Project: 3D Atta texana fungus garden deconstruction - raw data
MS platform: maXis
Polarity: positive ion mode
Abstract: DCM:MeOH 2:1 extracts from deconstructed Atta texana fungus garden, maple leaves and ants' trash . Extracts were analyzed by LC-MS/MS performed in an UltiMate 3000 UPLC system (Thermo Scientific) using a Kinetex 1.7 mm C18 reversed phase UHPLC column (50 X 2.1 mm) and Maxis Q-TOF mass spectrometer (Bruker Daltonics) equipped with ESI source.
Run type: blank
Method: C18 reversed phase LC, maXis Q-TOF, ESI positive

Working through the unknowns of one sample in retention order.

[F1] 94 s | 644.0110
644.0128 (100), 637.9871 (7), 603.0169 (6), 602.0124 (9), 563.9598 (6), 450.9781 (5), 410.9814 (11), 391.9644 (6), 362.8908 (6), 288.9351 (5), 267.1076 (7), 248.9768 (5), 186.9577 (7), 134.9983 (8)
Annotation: Reads as inorganic or metal-containing ion. (p = 0.65)

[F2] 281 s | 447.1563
376.1308 (2), 363.2406 (2), 350.9952 (2), 344.1737 (2), 334.8176 (2), 331.2142 (2), 288.0775 (3), 283.9656 (2), 283.1085 (4, C16H15N2O3+), 263.0842 (2), 254.0048 (2), 249.1847 (2), 237.0262 (2), 217.0413 (2), 215.0245 (2), 201.0106 (2), 200.0797 (17), 199.0748 (100), 182.0673 (3), 181.0685 (6, C10H13OS+), 172.0464 (3), 171.0450 (41), 166.0846 (3), 160.0456 (2), 154.0404 (2), 143.0468 (6)
Annotation: Ion C22H27N2O6S+, likely [M+H]+ of C22H26N2O6S; structure open. (p = 0.71)

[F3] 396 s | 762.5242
705.1739 (5), 619.5906 (6), 601.5261 (5), 593.4445 (6), 575.4931 (11), 574.4937 (26, C33H69NO4P+), 573.4846 (83, C37H65O4+), 572.5070 (6), 571.4730 (10, C37H63O4+), 355.0661 (12), 314.2764 (8), 313.2658 (5), 302.0542 (6), 299.0622 (13), 259.2106 (5), 240.2405 (5), 240.0986 (8, C8H19NO5P+), 239.2321 (7), 195.0032 (100), 192.1918 (5), 184.0737 (17, C5H15NO4P+), 165.1600 (6), 161.1341 (7), 145.0983 (6), 135.1175 (5, C10H15+), 108.0894 (6), 97.1026 (6), 95.0788 (5)
Annotation: Ion formula C40H77NO10P+; adduct and structure open. (p = 0.92)

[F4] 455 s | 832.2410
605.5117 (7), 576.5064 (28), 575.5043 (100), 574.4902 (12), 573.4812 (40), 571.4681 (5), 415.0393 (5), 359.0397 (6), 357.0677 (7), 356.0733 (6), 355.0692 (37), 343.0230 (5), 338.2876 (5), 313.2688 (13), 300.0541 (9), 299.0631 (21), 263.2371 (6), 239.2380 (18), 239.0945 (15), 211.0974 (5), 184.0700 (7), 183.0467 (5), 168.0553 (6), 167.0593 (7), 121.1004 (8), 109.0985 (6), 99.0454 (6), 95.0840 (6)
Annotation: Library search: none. No confident formula. Small ions: 168.0553 C10H6N3+, 121.1004 C9H13+.

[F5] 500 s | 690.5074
596.4761 (25), 595.4698 (48, C32H68O7P+ loss of C5H5NO), 593.4498 (8), 577.5211 (15), 576.5124 (29, C33H71NO4P+), 575.4973 (52), 574.4915 (23), 573.4848 (100), 437.1931 (8), 433.2438 (8), 418.9944 (13), 313.2685 (21), 263.2323 (12), 261.2148 (16), 239.2355 (35, C16H31O+), 239.0928 (11, C15H13NO2+•), 227.0211 (9), 223.0680 (14), 177.1618 (11), 175.1498 (13), 167.0541 (13), 161.1330 (16, C12H17+), 147.1172 (11, C11H15+), 137.1333 (9, C10H17+), 133.1002 (13, C10H13+), 123.1145 (10), 121.1019 (13, C9H13+), 120.9667 (13)
Annotation: Ion formula probably C37H73NO8P+. Likely class: Glycerophospholipids. (p = 0.87)

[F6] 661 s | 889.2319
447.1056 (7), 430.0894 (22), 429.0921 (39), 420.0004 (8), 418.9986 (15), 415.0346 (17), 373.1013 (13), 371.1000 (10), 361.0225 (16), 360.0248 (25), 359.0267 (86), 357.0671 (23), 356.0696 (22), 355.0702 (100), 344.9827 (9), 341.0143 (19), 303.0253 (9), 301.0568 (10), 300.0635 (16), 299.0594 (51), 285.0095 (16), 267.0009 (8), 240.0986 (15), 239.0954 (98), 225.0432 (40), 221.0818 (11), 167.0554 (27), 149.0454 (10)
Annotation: Reads as siloxane background ion. (p = 0.95)

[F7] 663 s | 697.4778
697.4874 (13), 618.5150 (7), 617.5126 (7, C37H70NaO5+ loss of HPO3), 600.5178 (17), 599.4972 (66), 598.5146 (6), 597.4913 (15), 578.5278 (20), 577.5138 (100, C35H70NaO4+), 576.4991 (21), 575.4979 (21, C35H68NaO4+), 441.2412 (18), 433.2355 (15, C21H38O7P+), 336.2666 (6), 284.2520 (6), 265.2487 (19, C16H34NaO+), 246.2215 (9), 239.2376 (20, C16H31O+), 216.1263 (7), 205.1925 (6), 194.9980 (7), 165.0923 (8), 134.1039 (7), 122.1016 (10), 121.0948 (7), 120.9672 (48), 109.1003 (29, C8H13+), 95.0876 (21)
Annotation: Ion C37H71NaO8P+, likely [M+Na]+ of C37H71O8P; structure open. (p = 0.94)

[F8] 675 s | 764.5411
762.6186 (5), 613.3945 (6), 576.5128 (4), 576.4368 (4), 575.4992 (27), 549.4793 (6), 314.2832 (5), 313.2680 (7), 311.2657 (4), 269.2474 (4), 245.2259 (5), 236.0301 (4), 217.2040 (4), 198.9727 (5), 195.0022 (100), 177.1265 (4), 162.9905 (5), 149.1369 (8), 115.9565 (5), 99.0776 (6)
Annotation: Ion formula C40H79NO10P+; adduct and structure open.

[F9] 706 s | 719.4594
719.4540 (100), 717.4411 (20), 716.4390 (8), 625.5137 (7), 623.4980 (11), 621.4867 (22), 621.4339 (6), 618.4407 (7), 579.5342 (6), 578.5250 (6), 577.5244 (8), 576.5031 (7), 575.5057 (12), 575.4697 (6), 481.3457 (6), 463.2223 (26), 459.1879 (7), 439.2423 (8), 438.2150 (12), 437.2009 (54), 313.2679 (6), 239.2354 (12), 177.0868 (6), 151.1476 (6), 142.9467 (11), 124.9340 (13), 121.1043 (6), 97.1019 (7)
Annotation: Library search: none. No confident formula. Small ions: 151.1476 C11H19+, 97.1019 C7H13+.
